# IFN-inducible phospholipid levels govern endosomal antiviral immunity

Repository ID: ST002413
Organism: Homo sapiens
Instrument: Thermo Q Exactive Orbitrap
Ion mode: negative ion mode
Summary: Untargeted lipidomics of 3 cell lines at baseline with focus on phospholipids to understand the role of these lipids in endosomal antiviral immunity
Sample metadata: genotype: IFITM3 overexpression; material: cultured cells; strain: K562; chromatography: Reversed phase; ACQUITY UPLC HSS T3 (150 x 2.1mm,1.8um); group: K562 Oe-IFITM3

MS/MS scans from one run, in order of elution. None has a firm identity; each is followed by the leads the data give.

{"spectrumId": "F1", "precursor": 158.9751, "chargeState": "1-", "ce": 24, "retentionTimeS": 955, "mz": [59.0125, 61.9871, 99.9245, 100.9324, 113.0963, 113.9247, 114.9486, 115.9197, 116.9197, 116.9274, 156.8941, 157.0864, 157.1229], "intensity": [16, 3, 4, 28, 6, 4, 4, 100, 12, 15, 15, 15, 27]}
Likely inorganic or metal-containing ion. (p = 0.80)

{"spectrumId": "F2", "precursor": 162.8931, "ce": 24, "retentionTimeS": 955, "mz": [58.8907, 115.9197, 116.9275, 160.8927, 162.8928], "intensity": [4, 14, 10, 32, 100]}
Likely inorganic or metal-containing ion. (p = 0.80)

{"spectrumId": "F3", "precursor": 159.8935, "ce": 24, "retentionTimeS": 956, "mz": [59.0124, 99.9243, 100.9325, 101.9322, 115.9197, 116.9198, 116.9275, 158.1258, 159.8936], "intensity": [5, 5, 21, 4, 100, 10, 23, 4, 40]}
Likely inorganic or metal-containing ion. (p = 0.80)

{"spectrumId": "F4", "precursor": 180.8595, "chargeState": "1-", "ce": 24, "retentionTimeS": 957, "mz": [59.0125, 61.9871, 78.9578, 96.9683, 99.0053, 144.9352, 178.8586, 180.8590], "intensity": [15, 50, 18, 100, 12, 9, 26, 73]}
Likely inorganic or metal-containing ion. (p = 0.80) The spectrum may be mixed.

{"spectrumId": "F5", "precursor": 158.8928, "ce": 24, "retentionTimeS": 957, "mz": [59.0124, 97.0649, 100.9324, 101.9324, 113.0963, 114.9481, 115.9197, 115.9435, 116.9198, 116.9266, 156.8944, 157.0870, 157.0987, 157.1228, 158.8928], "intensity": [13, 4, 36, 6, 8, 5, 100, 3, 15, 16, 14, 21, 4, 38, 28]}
Likely inorganic or metal-containing ion. (p = 0.80) The spectrum may be mixed.

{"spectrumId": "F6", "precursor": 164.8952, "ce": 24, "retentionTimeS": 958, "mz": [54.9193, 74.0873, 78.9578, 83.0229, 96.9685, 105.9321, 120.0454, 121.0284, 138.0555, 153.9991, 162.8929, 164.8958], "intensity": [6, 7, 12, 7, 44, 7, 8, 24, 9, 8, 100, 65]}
Likely inorganic or metal-containing ion. (p = 0.80)

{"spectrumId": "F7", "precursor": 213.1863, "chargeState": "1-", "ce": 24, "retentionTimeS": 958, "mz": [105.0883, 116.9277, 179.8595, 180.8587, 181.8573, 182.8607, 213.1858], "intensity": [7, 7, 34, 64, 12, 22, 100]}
Likely inorganic or metal-containing ion. (p = 0.80)

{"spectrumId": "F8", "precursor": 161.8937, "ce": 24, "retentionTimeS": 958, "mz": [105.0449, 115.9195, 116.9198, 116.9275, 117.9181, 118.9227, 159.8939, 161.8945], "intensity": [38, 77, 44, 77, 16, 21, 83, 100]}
Likely inorganic or metal-containing ion. (p = 0.80) The spectrum may be mixed.
